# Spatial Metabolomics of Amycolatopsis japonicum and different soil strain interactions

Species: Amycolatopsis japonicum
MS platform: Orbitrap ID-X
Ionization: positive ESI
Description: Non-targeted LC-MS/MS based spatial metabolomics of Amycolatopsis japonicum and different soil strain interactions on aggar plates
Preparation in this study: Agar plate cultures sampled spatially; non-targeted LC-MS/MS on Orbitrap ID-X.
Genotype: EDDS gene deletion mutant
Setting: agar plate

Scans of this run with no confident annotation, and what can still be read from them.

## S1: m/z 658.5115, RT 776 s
{658.509 ... 0.028 <C33H72NO11+ (precursor)>, 459.280 ... 0.297 <C20H43O11+ (loss of C13H29N)>, 415.254 ... 0.031, 283.175 ... 0.025, 221.138 ... 0.033, 177.112 ... 0.143 <C8H17O4+>, 133.086 ... 0.639 <C6H13O3+>, 131.070 ... 0.029, 89.059 ... 1.000 <C4H9O2+>, 87.044 ... 0.080 <C4H7O2+>}
Which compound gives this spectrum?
Likely formula C33H68O11 ([M+NH4]+, ion C33H72NO11+). Class: Organooxygen compounds. Estimated probability 0.78.
Possible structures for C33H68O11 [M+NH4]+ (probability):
- 0.23 C13-Alcohol-10-ethoxylate, CCCCCCCCCCCCCOCCOCCOCCOCCOCCOCCOCCOCCOCCOCCO
- 0.20 CCCCCCCCCCCC(C)OCCOCCOCCOCCOCCOCCOCCOCCOCCOCCO
- 0.05 CC(C)CCCCCCCCCCOCCOCCOCCOCCOCCOCCOCCOCCOCCOCCO
- 0.52 none of these

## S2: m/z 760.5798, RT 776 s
{760.577 ... 0.087 <C38H82NO13+ (precursor)>, 547.332 ... 0.389 <C24H51O13+>, 309.191 ... 0.037, 221.138 ... 0.069 <C10H21O5+>, 177.112 ... 0.212 <C8H17O4+>, 175.097 ... 0.039, 133.086 ... 0.851 <C6H13O3+>, 131.070 ... 0.049 <C6H11O3+>, 89.060 ... 1.000 <C4H9O2+>, 87.044 ... 0.130 <C4H7O2+>}
Identity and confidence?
Likely formula C38H78O13 ([M+NH4]+, ion C38H82NO13+). Class: Organooxygen compounds. Estimated probability 0.81.
Possible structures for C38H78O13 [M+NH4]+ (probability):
- 0.36 CCCCCCCCCCCCCCOCCOCCOCCOCCOCCOCCOCCOCCOCCOCCOCCOCCO
- 0.03 CCCCCCCCCCCCC(C)OCCOCCOCCOCCOCCOCCOCCOCCOCCOCCOCCOCCO (in silico)
- 0.61 none of these

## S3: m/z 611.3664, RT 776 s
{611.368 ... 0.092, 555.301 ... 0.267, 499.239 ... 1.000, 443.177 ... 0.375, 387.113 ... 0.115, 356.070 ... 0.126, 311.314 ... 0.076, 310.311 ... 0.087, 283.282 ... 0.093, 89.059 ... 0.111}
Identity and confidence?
Mass differences fit C4H8 to 555.301. Small ions: 89.059 C4H9O2+.
